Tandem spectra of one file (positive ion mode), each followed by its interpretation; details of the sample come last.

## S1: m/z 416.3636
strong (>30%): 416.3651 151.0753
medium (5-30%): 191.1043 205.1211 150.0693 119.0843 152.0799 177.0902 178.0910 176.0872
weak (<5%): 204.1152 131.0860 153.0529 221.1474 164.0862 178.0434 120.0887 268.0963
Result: Low-mass fragments fit 131.0860 C10H11+. Elutes at 9.4 min.

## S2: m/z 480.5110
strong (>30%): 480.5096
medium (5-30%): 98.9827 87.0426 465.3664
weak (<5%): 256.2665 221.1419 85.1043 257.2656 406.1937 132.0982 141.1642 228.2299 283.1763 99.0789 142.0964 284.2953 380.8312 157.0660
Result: Best ion formula, uncertain: C32H66NO+. A better scan would help confirm this. Elutes at 9.5 min.

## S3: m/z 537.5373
strong (>30%): 282.2784 [C18H36NO+] 537.5363 [C34H69N2O2+ (precursor)]
medium (5-30%): 87.0430 [C4H7O2+] 299.0546 283.2831 264.2789 299.3074 519.4971 127.1146 117.0852 300.3097 281.2989 310.3167
weak (<5%): 268.2610 186.9300 499.2762 364.1757 446.7189
Result: Best ion formula, uncertain: C34H69N2O2+. A better scan would help confirm this. Confidence 0.81. Elutes at 9.5 min.
Ranked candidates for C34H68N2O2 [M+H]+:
N-[2-(hexadecanoylamino)ethyl]hexadecanamide, CCCCCCCCCCCCCCCC(=O)NCCNC(=O)CCCCCCCCCCCCCCC, p=22%
2-hexyl-N-[2-(2-hexyldecanoylamino)ethyl]decanamide, CCCCCCCCC(CCCCCC)C(=O)NCCNC(=O)C(CCCCCC)CCCCCCCC, p=4%
something else, p=74%

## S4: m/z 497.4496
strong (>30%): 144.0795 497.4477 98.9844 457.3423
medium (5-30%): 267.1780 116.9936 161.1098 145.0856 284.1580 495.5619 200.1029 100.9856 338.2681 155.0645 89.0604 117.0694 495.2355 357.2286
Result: Best ion formula, uncertain: C33H57N2O+. A better scan would help confirm this. Some main peaks are unassigned, so the spectrum may be mixed. Elutes at 9.5 min.

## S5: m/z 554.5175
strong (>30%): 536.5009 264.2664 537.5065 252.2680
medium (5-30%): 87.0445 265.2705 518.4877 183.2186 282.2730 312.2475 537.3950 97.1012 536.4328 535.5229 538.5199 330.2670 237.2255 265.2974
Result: Tentatively the lipid Cer 34:1;O3 (C34H67NO4, [M+H]+). Elutes at 9.5 min.

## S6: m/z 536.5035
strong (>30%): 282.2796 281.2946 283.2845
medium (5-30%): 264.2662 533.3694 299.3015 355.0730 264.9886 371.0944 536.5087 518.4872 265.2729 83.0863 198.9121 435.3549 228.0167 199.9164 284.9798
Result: Likely formula C34H65NO3 ([M+H]+, ion C34H66NO3+). Elutes at 9.5 min.

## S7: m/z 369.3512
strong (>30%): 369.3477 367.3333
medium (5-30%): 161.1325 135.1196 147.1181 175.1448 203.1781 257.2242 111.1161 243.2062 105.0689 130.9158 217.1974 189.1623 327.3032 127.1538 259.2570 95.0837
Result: Precursor loses C3H6 to 327.3032. Low-mass fragments fit 161.1325 C12H17+, 111.1161 C8H15+, 105.0689 C8H9+. Elutes at 9.6 min.

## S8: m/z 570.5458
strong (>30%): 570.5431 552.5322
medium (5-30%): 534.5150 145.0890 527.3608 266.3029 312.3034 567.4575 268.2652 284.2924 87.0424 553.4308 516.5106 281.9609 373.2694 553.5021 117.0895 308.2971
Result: Best ion formula, uncertain: C35H72NO4+. Elutes at 9.7 min.

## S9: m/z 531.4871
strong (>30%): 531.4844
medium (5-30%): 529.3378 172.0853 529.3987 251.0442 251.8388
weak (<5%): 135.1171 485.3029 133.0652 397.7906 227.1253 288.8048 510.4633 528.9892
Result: Ion formula C32H64N2NaO2+; adduct and structure open. This ion alone may not settle the call. Elutes at 9.7 min.

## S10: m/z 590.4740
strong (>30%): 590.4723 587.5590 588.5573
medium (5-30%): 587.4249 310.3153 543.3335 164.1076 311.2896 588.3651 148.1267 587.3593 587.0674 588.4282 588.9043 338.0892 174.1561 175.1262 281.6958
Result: Best ion formula, uncertain: C36H64NO5+. A better scan would help confirm this. Some main peaks are unassigned, so the spectrum may be mixed. Elutes at 9.7 min.

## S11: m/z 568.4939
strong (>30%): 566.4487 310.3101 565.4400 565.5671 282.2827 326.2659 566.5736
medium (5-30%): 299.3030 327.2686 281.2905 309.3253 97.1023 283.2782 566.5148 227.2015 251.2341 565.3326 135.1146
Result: Best ion formula, uncertain: C34H66NO5+. A better scan would help confirm this. Some main peaks are unassigned, so the spectrum may be mixed. Elutes at 9.7 min.

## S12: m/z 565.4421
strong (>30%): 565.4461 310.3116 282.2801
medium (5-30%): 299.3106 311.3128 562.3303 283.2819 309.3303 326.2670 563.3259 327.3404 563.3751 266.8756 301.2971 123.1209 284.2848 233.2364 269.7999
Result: Best ion formula, uncertain: C32H62NaO6+. This ion alone may not settle the call. Some main peaks are unassigned, so the spectrum may be mixed. Elutes at 9.7 min.

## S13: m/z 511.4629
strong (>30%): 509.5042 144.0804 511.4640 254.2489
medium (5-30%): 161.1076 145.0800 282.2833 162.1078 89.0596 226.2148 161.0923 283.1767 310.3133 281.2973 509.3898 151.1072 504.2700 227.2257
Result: Best ion formula, uncertain: C34H59N2O+. Elutes at 9.8 min.

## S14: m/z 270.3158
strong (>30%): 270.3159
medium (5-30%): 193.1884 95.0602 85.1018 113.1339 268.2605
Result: Ion formula C18H40N+; adduct and structure open. Elutes at 9.8 min.

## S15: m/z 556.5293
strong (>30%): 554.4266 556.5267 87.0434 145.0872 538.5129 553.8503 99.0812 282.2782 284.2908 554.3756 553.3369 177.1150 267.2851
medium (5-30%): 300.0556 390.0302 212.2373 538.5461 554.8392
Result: Best ion formula, uncertain: C34H70NO4+. Some main peaks are unassigned, so the spectrum may be mixed. Elutes at 9.8 min.

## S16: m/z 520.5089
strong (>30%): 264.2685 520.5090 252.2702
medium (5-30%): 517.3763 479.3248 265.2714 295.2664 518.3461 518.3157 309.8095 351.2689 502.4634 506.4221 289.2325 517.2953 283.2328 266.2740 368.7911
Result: Ion formula C34H66NO2+; adduct and structure open. Elutes at 9.9 min.

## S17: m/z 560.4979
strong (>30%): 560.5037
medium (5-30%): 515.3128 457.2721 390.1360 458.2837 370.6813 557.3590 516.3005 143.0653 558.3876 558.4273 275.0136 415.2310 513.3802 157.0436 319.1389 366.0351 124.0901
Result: Ion formula C34H67NNaO3+; adduct and structure open. This ion alone may not settle the call. Elutes at 9.9 min.

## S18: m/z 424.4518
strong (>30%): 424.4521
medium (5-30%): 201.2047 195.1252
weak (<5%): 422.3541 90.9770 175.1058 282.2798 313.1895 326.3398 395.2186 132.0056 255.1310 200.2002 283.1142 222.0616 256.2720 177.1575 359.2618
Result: Best ion formula, uncertain: C28H58NO+. A better scan would help confirm this. Elutes at 10.0 min.

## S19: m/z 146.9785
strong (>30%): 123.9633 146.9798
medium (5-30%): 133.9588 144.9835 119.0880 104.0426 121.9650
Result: Likely inorganic or metal-containing ion. Confidence 0.80. Elutes at 10.0 min.

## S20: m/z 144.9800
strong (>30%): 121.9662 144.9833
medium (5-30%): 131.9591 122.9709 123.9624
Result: Likely inorganic or metal-containing ion. Confidence 0.80. Elutes at 10.1 min.

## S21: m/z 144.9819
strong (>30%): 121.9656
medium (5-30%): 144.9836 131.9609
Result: Likely inorganic or metal-containing ion. Confidence 0.80. Elutes at 10.1 min.

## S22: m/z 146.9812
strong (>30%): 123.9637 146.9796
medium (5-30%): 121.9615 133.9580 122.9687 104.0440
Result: Likely inorganic or metal-containing ion. Confidence 0.80. Elutes at 10.2 min.

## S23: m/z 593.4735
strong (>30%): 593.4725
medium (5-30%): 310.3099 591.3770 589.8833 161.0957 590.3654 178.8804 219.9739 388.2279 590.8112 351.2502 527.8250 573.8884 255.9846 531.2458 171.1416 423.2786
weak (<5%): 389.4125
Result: Best ion formula, uncertain: C36H65O6+. A better scan would help confirm this. Elutes at 10.3 min.

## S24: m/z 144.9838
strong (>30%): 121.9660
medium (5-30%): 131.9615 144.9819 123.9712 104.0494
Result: Best ion formula, uncertain: C5H2N2NaS+. A better scan would help confirm this. Some main peaks are unassigned, so the spectrum may be mixed. Elutes at 10.3 min.

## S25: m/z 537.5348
strong (>30%): 282.2789 [C18H36NO+] 537.5350 [C34H69N2O2+ (precursor)]
medium (5-30%): 299.3041 [C18H39N2O+] 281.2940 [C18H37N2+] 283.2830
weak (<5%): 300.3108
Result: Tentatively N-[2-(hexadecanoylamino)ethyl]hexadecanamide, CCCCCCCCCCCCCCCC(=O)NCCNC(=O)CCCCCCCCCCCCCCC or a related isomer (C34H68N2O2, [M+H]+). A better scan would help confirm this. Confidence 0.59. Elutes at 10.4 min.
Ranked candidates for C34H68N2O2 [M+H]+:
N-[2-(hexadecanoylamino)ethyl]hexadecanamide, CCCCCCCCCCCCCCCC(=O)NCCNC(=O)CCCCCCCCCCCCCCC, p=59%
something else, p=41%

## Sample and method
Organism or sample type: Homo sapiens
Acquired on: maXis
Study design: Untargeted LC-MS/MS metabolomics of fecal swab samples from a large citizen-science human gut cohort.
Clinical group: unhealthy (not otherwise specified)
Extract: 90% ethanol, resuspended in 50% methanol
Material: feces
Data set: AmericanGut3K dataset
MassIVE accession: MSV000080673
